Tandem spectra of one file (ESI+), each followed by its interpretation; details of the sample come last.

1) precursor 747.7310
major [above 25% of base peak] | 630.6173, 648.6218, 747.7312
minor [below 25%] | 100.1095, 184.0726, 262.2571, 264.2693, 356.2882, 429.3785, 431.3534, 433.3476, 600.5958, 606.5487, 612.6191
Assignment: Candidate ion formulas, none certain: C48H95N2O3+ 0.12. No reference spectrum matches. Observed at 510 s.

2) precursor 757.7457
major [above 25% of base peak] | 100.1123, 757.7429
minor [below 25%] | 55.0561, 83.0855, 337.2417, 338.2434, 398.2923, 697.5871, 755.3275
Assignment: By mass alone: 100.1123 C6H14N+, 83.0855 C6H11+. No confident formula. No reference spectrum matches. Observed at 549 s.

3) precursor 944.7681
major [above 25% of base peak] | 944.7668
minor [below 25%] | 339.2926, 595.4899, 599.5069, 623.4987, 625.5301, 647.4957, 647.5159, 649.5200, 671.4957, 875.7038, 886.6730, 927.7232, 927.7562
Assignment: The ion is C61H102NO6+. Observed at 599 s.

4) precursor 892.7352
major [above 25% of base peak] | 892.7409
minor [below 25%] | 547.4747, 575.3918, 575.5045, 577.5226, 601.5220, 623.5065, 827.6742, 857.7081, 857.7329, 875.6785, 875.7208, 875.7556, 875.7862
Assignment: Tentative composition C57H98NO6+. Class: Glycerolipids. Observed at 592 s.

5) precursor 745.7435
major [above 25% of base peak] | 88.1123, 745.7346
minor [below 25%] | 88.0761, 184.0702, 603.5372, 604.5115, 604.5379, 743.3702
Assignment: By mass alone: 88.1123 C5H14N+, 88.0761 C4H10NO+. No confident formula. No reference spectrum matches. Observed at 554 s.

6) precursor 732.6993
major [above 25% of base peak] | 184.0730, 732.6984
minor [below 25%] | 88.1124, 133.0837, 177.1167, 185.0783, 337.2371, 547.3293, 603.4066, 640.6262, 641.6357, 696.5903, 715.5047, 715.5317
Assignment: Precursor loses C3H9NO2 to 641.6357. By mass alone: 88.1124 C5H14N+. No confident formula. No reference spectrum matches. Observed at 552 s.

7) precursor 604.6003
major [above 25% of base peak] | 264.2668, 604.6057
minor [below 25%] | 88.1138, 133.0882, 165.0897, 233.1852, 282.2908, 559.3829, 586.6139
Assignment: Tentative composition C40H78NO2+. Observed at 508 s.

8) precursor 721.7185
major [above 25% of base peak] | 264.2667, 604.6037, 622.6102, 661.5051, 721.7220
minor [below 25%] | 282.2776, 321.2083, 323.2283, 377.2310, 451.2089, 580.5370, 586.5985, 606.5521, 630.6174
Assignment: Candidate ion formulas, none certain: C46H93N2O3+ 0.28. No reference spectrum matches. Observed at 505 s.

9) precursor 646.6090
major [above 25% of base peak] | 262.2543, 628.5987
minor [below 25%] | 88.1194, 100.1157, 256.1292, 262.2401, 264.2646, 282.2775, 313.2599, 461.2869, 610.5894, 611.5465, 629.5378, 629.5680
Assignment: Precursor loses H2O to 628.5987, 2 H2O to 610.5894. C42H80NO3+; most likely C42H79NO3 as [M+H]+. No structure assigned. This scan alone may not settle the call. Observed at 489 s.

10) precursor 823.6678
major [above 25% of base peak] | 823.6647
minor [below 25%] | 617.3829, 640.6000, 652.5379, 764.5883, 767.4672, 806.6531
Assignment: C46H93N2NaO6P+; most likely C46H93N2O6P as [M+Na]+. No structure assigned. Class: Sphingolipids. Observed at 487 s.

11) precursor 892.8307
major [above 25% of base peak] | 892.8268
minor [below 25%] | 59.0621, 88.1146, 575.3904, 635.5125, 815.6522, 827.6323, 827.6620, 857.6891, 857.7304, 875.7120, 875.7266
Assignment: The ion is C56H110NO6+. This scan alone may not settle the call. Observed at 622 s.

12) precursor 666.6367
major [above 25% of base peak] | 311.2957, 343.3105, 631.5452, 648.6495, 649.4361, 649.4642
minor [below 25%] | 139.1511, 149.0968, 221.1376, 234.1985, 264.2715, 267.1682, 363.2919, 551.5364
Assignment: Tentative composition C42H84NO4+. This scan alone may not settle the call. Observed at 494 s.

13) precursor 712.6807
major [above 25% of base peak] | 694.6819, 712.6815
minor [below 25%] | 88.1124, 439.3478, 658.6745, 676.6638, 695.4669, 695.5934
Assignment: The ion is C44H90NO5+. This scan alone may not settle the call. Observed at 529 s.

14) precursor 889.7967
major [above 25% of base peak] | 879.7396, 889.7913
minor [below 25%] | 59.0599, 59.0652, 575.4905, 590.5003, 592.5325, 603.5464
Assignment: The ion is C55H105N2O6+. This ion alone may not settle the call. Observed at 623 s.

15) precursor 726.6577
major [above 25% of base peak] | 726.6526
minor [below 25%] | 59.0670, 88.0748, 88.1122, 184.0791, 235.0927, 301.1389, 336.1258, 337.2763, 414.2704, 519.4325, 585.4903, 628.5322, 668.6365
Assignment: By mass alone: 88.1122 C5H14N+, 88.0748 C4H10NO+. No confident formula. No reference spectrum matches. Observed at 521 s.

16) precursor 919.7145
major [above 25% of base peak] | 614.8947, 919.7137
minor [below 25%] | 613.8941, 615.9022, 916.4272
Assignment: Tentative composition C57H100KO6+. This ion alone may not settle the call. Observed at 617 s.

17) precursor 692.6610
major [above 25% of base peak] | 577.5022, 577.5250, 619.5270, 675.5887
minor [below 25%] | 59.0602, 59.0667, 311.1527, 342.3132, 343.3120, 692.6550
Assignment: Reads as inorganic or metal-containing ion. Observed at 501 s.

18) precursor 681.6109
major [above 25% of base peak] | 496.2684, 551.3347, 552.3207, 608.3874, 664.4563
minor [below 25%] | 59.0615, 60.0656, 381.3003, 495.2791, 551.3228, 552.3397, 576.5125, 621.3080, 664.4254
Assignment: Tentative composition C41H81N2O5+. This ion alone may not settle the call. Observed at 507 s.

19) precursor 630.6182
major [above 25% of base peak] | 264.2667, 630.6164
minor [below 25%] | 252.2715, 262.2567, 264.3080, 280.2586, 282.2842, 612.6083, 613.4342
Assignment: Precursor loses H2O to 612.6083. The ion is C42H80NO2+. Class: Sphingolipids. This scan alone may not settle the call. Observed at 509 s.

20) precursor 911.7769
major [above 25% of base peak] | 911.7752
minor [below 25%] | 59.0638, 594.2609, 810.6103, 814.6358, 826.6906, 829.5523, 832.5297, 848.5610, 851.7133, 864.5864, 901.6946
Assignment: Tentative composition C57H103N2O6+. This ion alone may not settle the call. Observed at 604 s.

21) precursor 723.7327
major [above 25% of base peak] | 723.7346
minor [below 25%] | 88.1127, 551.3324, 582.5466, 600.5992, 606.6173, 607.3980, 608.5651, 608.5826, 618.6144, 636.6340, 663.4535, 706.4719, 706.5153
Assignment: By mass alone: 88.1127 C5H14N+. No confident formula. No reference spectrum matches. Observed at 523 s.

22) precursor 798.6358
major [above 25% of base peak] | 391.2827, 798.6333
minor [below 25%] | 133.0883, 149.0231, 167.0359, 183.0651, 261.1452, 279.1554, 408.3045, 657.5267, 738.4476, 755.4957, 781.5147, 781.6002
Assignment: Tentatively the lipid PC O-36:0 (C44H90NO7P, [M+Na]+). This ion alone may not settle the call. Observed at 498 s.

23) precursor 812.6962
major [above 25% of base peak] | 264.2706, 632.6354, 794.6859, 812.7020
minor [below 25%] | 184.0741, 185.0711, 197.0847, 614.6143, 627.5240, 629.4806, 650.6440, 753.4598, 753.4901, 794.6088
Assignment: Precursor loses H2O to 794.6859, C6H12O6 to 632.6354. Tentative composition C48H94NO8+. This ion alone may not settle the call. Observed at 501 s.

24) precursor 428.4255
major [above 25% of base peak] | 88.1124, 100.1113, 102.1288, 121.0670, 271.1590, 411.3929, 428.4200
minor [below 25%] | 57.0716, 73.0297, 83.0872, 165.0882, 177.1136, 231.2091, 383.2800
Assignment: By mass alone: 100.1113 C6H14N+, 88.1124 C5H14N+. No confident formula. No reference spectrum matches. Observed at 514 s.

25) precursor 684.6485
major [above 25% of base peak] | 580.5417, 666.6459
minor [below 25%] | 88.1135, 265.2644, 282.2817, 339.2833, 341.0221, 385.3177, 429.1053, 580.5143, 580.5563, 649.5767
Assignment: Tentative composition C42H86NO5+. Observed at 505 s.

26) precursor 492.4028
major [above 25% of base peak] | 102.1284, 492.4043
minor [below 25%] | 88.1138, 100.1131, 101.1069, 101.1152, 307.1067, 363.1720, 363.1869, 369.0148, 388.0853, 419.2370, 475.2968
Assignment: Tentative composition C30H54NO4+. This scan alone may not settle the call. Observed at 496 s.

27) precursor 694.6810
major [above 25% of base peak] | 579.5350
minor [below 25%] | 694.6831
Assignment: Reads as inorganic or metal-containing ion. Observed at 519 s.

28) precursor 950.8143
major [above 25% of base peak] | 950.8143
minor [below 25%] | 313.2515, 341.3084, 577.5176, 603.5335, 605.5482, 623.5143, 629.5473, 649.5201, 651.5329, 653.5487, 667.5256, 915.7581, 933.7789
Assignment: The ion is C61H108NO6+. Class: Glycerolipids. Observed at 626 s.

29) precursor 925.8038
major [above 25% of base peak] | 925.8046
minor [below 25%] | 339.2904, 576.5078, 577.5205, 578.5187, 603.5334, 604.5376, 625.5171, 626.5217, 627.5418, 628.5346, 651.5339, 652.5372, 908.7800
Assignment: Precursor loses NH3 to 908.7800. The ion is C59H106NO6+. The selected precursor is its M+1 isotope peak. Observed at 624 s.

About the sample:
Sample origin: Rattus norvegicus
Run details: method: positive mode; strain: high capacity runner (HCR); material: isolated skeletal muscle mitochondria (gastrocnemius); treatment: 10 minutes exercise
Dataset: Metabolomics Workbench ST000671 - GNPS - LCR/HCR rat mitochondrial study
